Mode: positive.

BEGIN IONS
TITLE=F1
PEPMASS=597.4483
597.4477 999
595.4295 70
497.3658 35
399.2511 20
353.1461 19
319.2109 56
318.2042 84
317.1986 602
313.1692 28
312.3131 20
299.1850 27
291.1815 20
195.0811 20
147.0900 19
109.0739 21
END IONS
Candidate ion formulas, none certain: C33H61N2O7+ (score 0.38, explains 80%). It comes off at 7.4 min.

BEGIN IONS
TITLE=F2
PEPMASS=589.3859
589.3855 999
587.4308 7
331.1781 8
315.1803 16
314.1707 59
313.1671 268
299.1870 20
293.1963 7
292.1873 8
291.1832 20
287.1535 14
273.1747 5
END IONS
Candidate ion formulas, none certain: C33H53N2O7+ (score 0.24, explains 91%). It comes off at 6.6 min.

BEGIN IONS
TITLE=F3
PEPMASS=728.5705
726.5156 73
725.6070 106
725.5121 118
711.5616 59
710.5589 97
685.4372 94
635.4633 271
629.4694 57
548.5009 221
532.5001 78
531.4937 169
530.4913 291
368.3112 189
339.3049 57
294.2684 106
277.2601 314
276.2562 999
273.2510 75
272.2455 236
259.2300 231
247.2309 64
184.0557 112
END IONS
Best ion formula, uncertain: C41H78NO9+. This scan alone may not settle the call. Much of the strong signal is not assigned to this ion. It comes off at 7.2 min.

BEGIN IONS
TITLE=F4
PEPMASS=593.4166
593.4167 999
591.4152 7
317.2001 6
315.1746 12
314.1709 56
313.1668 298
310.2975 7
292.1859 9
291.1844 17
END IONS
Candidate ion formulas, none certain: C33H57N2O7+ (score 0.31, explains 88%). It comes off at 7.0 min.

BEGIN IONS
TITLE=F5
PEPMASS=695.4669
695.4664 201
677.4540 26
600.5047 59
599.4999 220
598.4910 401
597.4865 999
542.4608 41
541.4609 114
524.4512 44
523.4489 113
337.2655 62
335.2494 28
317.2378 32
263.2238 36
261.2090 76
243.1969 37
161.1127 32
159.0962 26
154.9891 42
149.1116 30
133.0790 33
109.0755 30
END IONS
Best ion formula, uncertain: C39H68O8P+. It comes off at 6.9 min.
Fragment ions: 695.4664: precursor; 597.4865: C39H65O4+; 541.4609: C36H61O3+; 154.9891: C6H4O3P+

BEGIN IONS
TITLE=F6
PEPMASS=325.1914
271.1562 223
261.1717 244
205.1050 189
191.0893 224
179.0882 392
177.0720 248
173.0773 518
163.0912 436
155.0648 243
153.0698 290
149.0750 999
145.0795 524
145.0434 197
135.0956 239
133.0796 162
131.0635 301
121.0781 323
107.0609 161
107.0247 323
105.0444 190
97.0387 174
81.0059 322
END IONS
Low-mass fragments fit 105.0444 C6H5N2+. It comes off at 6.1 min.

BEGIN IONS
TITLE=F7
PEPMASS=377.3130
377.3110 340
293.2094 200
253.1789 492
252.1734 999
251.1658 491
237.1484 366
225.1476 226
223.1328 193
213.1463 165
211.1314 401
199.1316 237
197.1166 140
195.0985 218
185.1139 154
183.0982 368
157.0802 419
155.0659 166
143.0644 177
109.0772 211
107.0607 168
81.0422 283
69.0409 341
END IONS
Low-mass fragments fit 107.0607 C6H7N2+. It comes off at 7.2 min.

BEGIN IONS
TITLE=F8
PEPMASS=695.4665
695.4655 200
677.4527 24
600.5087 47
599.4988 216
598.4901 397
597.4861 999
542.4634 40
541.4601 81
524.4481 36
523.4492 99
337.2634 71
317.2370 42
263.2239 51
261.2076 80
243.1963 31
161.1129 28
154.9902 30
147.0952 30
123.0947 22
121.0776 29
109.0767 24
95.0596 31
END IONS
Best ion formula, uncertain: C39H68O8P+. It comes off at 6.9 min.
Fragment ions: 695.4655: precursor; 597.4861: C39H65O4+; 541.4601: C36H61O3+

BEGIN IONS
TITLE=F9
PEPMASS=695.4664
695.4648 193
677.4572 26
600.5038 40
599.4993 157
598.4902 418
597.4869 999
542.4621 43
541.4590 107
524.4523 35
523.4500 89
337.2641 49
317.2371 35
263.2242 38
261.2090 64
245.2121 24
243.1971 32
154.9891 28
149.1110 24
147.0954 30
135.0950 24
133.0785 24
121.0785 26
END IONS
Best ion formula, uncertain: C39H68O8P+. It comes off at 6.9 min.
Fragment ions: 695.4648: precursor; 597.4869: C39H65O4+; 541.4590: C36H61O3+

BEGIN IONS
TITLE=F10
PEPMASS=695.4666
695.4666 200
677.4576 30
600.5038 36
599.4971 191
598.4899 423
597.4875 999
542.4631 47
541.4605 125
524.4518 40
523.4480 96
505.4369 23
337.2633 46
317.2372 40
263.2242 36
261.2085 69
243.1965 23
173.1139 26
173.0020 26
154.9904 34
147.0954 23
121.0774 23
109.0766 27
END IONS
Best ion formula, uncertain: C39H68O8P+. It comes off at 6.9 min.
Fragment ions: 695.4666: precursor; 597.4875: C39H65O4+; 541.4605: C36H61O3+

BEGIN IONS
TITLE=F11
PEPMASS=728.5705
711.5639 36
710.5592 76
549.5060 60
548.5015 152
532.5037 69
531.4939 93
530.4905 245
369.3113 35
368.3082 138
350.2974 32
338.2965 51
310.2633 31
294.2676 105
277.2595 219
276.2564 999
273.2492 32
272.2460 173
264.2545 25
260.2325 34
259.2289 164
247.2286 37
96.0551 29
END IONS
Best ion formula, uncertain: C41H78NO9+. This scan alone may not settle the call. Much of the strong signal is not assigned to this ion. It comes off at 7.1 min.

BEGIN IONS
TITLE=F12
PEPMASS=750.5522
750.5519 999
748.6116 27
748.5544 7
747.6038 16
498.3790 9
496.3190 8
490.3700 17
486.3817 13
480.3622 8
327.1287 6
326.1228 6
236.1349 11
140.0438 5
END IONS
Best ion formula, uncertain: C43H76NO9+. This scan alone may not settle the call. It comes off at 7.1 min.

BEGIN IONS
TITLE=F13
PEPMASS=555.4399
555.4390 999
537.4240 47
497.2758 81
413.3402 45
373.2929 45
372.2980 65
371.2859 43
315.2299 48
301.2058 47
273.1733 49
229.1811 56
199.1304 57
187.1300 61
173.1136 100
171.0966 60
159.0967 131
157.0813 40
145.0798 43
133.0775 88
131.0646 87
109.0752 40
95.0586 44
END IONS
Low-mass fragments fit 109.0752 C6H9N2+. It comes off at 7.2 min.

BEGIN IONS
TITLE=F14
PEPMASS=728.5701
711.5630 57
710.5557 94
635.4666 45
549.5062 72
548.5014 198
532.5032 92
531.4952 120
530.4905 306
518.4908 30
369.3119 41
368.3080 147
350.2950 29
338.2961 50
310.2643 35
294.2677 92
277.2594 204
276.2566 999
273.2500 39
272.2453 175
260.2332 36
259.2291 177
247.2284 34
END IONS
Best ion formula, uncertain: C41H78NO9+. This scan alone may not settle the call. Much of the strong signal is not assigned to this ion. It comes off at 7.1 min.

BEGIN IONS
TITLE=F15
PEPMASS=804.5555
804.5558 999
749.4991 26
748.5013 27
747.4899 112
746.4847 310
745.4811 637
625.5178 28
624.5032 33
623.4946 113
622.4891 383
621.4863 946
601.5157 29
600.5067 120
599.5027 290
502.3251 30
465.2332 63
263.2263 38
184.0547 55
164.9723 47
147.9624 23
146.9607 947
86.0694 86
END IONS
Tentatively the lipid PC 36:4 (C44H80NO8P, [M+Na]+). This scan alone may not settle the call. It comes off at 7.0 min.
Fragment ions: 804.5558: precursor; 745.4811: C41H71NaO8P+

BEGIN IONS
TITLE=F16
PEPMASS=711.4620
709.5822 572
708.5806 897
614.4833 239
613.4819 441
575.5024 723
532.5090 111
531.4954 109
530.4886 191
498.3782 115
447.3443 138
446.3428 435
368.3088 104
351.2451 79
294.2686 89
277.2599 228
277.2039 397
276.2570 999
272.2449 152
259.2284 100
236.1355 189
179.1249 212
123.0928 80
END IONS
Precursor loses H3PO4 to 613.4819. It comes off at 7.1 min.

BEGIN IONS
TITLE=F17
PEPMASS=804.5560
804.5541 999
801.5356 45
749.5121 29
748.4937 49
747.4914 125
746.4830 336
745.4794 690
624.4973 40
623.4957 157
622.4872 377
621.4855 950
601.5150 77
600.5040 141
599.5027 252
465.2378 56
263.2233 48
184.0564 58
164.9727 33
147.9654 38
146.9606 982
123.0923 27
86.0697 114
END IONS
Tentatively the lipid PC 36:4 (C44H80NO8P, [M+Na]+). This scan alone may not settle the call. It comes off at 7.0 min.
Fragment ions: 804.5541: precursor; 747.4914: C41H73NaO8P+; 745.4794: C41H71NaO8P+; 601.5150: C37H70NaO4+

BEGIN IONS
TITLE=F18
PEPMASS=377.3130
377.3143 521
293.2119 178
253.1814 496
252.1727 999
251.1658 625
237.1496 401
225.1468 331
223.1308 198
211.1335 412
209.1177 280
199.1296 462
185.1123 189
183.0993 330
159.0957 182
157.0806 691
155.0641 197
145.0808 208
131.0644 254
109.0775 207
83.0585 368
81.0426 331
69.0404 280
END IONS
Unassigned. It comes off at 7.2 min.

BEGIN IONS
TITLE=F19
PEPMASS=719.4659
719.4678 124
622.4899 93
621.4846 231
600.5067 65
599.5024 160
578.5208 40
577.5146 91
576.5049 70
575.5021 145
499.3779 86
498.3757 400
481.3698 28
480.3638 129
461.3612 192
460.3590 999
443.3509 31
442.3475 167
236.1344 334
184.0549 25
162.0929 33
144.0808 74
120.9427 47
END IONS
Best ion formula, uncertain: C39H69NaO8P+. This scan alone may not settle the call. It comes off at 6.7 min.

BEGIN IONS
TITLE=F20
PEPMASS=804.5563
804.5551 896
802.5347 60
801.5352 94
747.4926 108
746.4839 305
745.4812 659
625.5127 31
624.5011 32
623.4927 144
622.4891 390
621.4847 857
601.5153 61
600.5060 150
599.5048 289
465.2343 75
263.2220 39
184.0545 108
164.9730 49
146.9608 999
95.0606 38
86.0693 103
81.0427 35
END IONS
Tentatively the lipid PC 36:4 (C44H80NO8P, [M+Na]+). This scan alone may not settle the call. It comes off at 7.0 min.
Fragment ions: 804.5551: precursor; 747.4926: C41H73NaO8P+; 745.4812: C41H71NaO8P+; 601.5153: C37H70NaO4+; 600.5060: C33H72NNaO4P+; 599.5048: C39H67O4+

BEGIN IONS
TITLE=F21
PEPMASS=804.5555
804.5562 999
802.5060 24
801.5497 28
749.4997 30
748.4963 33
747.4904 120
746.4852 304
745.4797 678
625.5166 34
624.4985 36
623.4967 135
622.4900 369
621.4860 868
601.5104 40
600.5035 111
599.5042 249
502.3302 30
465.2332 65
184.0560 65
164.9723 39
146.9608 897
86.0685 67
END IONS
Tentatively the lipid PC 36:4 (C44H80NO8P, [M+Na]+). This scan alone may not settle the call. It comes off at 6.9 min.
Fragment ions: 804.5562: precursor; 745.4797: C41H71NaO8P+

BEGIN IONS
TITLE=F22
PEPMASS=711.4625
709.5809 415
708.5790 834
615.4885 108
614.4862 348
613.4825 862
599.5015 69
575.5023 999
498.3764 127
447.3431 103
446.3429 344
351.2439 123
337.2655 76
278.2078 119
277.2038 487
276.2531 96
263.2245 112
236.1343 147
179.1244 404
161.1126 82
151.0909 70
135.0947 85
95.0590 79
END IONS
Precursor loses H3PO4 to 613.4825. It comes off at 7.0 min.

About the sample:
Species: Cantharellus subalbidus
Acquired on: impact HD
Run details: material: mushroom fruiting body tissue; setting: wild collected, mushroom festival, rural; extract: methanol
Title: Mount Pisgah Mushrooms 2019 Samples
Tags: Mushrooms, Mount Pisgah
Accession: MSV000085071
